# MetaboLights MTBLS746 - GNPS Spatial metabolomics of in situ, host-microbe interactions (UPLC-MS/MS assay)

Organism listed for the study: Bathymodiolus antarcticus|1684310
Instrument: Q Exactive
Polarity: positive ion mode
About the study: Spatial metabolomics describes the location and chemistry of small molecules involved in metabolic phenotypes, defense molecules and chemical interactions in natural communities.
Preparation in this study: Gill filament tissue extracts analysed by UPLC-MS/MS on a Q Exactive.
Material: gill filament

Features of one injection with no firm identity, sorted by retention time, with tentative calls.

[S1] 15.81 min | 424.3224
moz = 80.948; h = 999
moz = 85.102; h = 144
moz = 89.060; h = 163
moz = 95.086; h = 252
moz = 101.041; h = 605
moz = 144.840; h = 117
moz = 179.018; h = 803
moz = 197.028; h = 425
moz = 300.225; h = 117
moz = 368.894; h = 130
Fragments with one fitting formula: 95.086 C7H11+, 89.060 C4H9O2+, 85.102 C6H13+.

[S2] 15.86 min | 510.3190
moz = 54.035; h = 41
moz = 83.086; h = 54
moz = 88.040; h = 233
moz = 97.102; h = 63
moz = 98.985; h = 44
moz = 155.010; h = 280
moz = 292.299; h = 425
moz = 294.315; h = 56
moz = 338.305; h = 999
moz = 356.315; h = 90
Composition C24H49NO8P+; not identified further.

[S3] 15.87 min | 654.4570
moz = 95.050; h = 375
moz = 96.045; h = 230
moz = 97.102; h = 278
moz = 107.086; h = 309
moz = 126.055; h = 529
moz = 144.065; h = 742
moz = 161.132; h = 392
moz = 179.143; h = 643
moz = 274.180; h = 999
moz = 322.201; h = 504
Best ion formula, uncertain: C36H64NO9+. Confidence 0.77.
Fragment ions: 95.050 C6H7O+; 96.045 C5H6NO+; 97.102 C7H13+; 107.086 C8H11+; 126.055 C6H8NO2+; 144.065 C6H10NO3+; 161.132 C12H17+; 179.143 C12H19O+

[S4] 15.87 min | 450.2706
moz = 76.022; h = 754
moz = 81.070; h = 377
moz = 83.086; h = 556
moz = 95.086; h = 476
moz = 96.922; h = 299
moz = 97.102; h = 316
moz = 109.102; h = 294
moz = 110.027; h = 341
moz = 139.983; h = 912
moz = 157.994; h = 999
Best ion formula, uncertain: C22H44NO4S2+. Confidence 0.52.
Fragment ions: 76.022 C2H6NS+; 81.070 C6H9+; 83.086 C6H11+; 95.086 C7H11+; 97.102 C7H13+; 109.102 C8H13+; 110.027 C2H8NO2S+; 139.983 C2H6NO2S2+; 157.994 C2H8NO3S2+

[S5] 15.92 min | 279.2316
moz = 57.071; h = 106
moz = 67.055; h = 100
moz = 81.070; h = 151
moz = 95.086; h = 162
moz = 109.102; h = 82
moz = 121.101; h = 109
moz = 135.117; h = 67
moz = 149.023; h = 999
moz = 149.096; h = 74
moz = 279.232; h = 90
Fragments with one fitting formula: 149.096 C10H13O+, 135.117 C10H15+, 121.101 C9H13+, 109.102 C8H13+, 95.086 C7H11+, 81.070 C6H9+, 67.055 C5H7+.

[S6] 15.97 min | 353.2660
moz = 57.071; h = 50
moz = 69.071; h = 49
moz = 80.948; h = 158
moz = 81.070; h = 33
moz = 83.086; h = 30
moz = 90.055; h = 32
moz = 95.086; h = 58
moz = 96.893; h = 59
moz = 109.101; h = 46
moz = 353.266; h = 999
Composition C19H38NaO4+; not identified further. Another ion of the same compound would help confirm this.

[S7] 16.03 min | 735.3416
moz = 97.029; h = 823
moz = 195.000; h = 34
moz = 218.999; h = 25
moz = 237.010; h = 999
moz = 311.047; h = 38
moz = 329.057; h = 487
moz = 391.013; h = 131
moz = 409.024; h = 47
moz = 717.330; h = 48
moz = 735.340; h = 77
Fragments with one fitting formula: 97.029 C5H5O2+. Formula candidates: C32H56NaO17+ (95% of fragment height).

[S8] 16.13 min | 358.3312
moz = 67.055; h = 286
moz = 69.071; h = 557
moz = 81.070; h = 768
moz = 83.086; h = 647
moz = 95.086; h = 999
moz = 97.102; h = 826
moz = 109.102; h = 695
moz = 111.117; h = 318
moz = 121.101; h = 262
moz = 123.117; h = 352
C21H44NO3+; most likely C21H40O3 as [M+NH4]+. No structure assigned. Confidence 0.86.
Fragment ions: 67.055 C5H7+; 69.071 C5H9+; 81.070 C6H9+; 83.086 C6H11+; 95.086 C7H11+; 97.102 C7H13+; 109.102 C8H13+; 111.117 C8H15+; 121.101 C9H13+; 123.117 C9H15+
